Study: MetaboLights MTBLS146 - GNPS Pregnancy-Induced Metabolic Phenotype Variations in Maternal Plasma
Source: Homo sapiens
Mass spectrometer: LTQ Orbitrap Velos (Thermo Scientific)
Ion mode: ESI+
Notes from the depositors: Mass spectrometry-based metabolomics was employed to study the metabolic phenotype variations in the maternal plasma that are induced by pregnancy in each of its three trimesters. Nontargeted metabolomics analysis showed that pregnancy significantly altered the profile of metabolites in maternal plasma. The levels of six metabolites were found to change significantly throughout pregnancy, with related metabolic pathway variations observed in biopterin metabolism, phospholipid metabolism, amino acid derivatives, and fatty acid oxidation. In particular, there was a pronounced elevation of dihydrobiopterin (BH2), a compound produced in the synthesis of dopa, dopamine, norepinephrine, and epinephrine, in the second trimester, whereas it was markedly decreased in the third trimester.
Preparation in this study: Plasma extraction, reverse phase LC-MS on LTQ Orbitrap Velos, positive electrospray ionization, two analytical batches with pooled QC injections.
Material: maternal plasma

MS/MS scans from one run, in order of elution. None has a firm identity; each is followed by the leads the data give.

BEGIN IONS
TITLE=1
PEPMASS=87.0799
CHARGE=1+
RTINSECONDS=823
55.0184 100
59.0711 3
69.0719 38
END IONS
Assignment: Ion formula probably C5H11O+. A better scan would help confirm this. Some main peaks are unassigned, so the spectrum may be mixed.

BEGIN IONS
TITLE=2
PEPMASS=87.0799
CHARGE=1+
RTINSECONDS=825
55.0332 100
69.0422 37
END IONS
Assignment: Ion formula probably C5H11O+. A better scan would help confirm this. Some main peaks are unassigned, so the spectrum may be mixed.

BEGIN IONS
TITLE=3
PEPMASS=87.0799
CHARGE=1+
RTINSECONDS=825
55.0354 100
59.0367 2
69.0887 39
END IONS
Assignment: The ion is C5H11O+. A better scan would help confirm this. Some main peaks are unassigned, so the spectrum may be mixed.

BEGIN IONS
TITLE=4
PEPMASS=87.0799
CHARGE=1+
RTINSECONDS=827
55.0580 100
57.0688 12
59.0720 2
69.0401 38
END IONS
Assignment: The ion is C5H11O+. A better scan would help confirm this. Some main peaks are unassigned, so the spectrum may be mixed.

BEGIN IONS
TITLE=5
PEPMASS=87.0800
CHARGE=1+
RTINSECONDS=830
55.0530 100 C4H7+ loss of CH4O
69.0697 32 C5H9+ loss of H2O
END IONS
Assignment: Ion formula probably C5H11O+. Estimated probability 0.89.
Candidates for C5H10O [M+H]+, with the chance of each: 0.25 3-Pentanone, CCC(=O)CC; 0.13 Isovaleraldehyde, CC(C)CC=O; 0.10 Pentanal, CCCCC=O; 0.08 2-methylbutanal, CCC(C)C=O; 0.44 something else

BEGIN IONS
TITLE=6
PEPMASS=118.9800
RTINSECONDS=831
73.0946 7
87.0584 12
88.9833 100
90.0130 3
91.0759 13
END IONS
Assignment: Reads as inorganic or metal-containing ion. A better scan would help confirm this. Estimated probability 0.78.

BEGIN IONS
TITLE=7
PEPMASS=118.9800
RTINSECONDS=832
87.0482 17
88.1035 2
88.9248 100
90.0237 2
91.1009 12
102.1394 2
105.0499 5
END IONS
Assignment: Reads as inorganic or metal-containing ion. A better scan would help confirm this. Estimated probability 0.78.

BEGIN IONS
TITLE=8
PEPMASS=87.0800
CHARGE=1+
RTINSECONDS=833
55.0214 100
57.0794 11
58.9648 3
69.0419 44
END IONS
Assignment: Ion formula probably C5H11O+. A better scan would help confirm this. Some main peaks are unassigned, so the spectrum may be mixed.

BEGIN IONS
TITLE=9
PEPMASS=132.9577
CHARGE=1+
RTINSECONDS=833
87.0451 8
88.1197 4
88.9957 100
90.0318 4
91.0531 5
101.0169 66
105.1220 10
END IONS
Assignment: Reads as inorganic or metal-containing ion. A better scan would help confirm this. Estimated probability 0.72.

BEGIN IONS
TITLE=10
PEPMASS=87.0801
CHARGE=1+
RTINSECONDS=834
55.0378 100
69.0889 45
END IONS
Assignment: The ion is C5H11O+. A better scan would help confirm this. Some main peaks are unassigned, so the spectrum may be mixed.

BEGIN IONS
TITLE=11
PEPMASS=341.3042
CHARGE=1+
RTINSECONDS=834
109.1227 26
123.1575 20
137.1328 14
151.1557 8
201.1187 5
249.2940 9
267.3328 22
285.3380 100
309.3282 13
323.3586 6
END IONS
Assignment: Ion formula probably C21H41O3+. A better scan would help confirm this. Some main peaks are unassigned, so the spectrum may be mixed.

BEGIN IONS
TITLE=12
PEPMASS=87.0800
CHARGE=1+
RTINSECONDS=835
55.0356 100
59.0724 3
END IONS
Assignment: The ion is C5H11O+. A better scan would help confirm this. Some main peaks are unassigned, so the spectrum may be mixed.

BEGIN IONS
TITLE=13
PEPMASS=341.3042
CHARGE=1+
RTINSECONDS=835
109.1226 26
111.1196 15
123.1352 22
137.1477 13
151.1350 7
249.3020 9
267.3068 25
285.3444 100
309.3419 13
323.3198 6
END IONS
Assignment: Ion formula probably C21H41O3+. A better scan would help confirm this. Some main peaks are unassigned, so the spectrum may be mixed.

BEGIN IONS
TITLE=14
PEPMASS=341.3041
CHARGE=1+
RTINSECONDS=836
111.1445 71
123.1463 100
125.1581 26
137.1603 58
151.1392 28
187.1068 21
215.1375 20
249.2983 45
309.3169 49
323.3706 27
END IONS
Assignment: Ion formula probably C21H41O3+. A better scan would help confirm this. Some main peaks are unassigned, so the spectrum may be mixed.

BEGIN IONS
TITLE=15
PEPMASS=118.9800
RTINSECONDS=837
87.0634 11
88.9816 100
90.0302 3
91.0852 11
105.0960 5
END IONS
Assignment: Reads as inorganic or metal-containing ion. A better scan would help confirm this. Estimated probability 0.78.
